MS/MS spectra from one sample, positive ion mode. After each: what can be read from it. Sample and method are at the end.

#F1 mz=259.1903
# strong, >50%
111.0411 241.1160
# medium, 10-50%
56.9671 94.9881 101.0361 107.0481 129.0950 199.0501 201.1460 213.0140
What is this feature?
Tentative composition C14H27O4+. Some main peaks are unassigned, so the spectrum may be mixed. RT = 757 s

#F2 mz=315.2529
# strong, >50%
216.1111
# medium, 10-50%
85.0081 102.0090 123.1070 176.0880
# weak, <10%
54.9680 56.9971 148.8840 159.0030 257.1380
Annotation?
Tentative composition C18H35O4+. Some main peaks are unassigned, so the spectrum may be mixed. RT = 758 s

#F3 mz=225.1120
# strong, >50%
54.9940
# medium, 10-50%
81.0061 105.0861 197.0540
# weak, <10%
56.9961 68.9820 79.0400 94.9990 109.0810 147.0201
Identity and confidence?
The ion is C12H17O4+. This scan alone may not settle the call. Some main peaks are unassigned, so the spectrum may be mixed. RT = 758 s

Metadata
Species: Homo sapiens
MS platform: Orbitrap Eclipse
Method: MS/MS in quadrupole linear ion trap
Material: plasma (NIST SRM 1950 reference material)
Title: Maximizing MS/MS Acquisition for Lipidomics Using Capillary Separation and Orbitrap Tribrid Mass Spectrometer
